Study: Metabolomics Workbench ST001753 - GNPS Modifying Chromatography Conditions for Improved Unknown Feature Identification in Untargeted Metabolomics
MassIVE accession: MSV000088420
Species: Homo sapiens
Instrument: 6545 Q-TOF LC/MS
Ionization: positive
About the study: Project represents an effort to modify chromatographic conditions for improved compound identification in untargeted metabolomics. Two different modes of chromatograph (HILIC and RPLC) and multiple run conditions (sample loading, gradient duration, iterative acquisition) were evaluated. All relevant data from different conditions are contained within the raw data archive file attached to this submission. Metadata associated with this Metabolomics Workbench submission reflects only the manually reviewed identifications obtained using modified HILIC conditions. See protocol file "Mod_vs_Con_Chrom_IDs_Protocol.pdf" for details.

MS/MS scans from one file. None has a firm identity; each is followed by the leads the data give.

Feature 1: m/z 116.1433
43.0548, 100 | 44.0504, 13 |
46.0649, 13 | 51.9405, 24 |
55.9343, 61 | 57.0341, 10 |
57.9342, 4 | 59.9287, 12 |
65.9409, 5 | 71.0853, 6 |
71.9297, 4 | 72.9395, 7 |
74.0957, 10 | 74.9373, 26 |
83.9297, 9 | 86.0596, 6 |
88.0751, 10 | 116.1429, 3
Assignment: Ion C7H18N+, likely [M+H]+ of C7H17N; structure open. Much of the strong signal is not assigned to this ion.

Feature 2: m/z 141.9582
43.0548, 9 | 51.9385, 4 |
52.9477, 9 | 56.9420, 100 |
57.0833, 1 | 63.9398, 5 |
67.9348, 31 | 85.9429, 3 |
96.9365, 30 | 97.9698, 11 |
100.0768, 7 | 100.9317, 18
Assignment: Reads as inorganic or metal-containing ion.

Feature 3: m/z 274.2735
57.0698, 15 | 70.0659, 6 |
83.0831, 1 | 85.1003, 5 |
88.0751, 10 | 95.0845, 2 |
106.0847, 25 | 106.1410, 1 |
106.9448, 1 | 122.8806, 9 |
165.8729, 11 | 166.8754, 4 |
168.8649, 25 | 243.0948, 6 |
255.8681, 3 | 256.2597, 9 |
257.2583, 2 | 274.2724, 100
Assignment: Composition C16H36NO2+; not identified further.

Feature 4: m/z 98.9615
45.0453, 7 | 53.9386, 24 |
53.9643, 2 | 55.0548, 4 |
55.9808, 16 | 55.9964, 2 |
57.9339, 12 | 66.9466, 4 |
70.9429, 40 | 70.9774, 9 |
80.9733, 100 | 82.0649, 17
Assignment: Reads as inorganic or metal-containing ion.

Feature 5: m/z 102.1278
41.0389, 7 (C3H5+) | 44.0501, 23 (C2H6N+) |
46.0297, 12 | 46.0657, 44 (C2H8N+) |
57.0696, 12 (C4H9+) | 58.0652, 100 (C3H8N+) |
67.9339, 2 | 72.0805, 33 (C4H10N+) |
72.9365, 4 | 74.0963, 58 (C4H12N+) |
83.9306, 3 | 87.0676, 3 |
102.1277, 87 (C6H16N+ precursor)
Assignment: [M+H]+ of C6H15N, probably Triethylamine, CCN(CC)CC. Class: Organonitrogen compounds.
Structure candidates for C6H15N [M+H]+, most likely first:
- Triethylamine, CCN(CC)CC, p=80%
- something else, p=20%

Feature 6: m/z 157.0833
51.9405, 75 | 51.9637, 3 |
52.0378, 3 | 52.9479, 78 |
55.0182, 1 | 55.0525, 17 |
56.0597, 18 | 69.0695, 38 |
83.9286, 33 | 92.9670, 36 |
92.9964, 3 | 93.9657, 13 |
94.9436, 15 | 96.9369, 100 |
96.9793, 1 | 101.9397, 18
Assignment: Reads as inorganic or metal-containing ion.

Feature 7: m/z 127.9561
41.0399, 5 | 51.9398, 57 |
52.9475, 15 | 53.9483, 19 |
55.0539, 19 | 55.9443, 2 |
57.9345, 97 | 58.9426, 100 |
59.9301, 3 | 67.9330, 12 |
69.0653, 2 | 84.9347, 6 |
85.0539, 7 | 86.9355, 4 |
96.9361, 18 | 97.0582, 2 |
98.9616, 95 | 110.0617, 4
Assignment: Reads as inorganic or metal-containing ion.

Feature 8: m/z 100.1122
41.0385, 24 (C3H5+) | 42.0340, 9 (C2H4N+) |
44.0503, 73 (C2H6N+) | 53.0389, 6 (C4H5+) |
55.0544, 100 (C4H7+) | 55.9347, 19 |
56.0487, 5 (C3H6N+) | 58.0292, 70 |
67.0430, 10 | 69.0336, 21 |
71.9291, 32 | 71.9516, 7 |
72.0811, 47 (C4H10N+) | 72.9376, 15 |
82.0663, 7 | 83.0844, 12 (C6H11+) |
98.0601, 22 | 100.1111, 16 (C6H14N+ precursor)
Assignment: Ion formula probably C6H14N+. This spectrum alone may not be enough to confirm it.
Structure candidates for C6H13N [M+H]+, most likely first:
- CC1CCCCN1, p=9%
- Cyclohexylamine, NC1CCCCC1, p=5%
- something else, p=86%
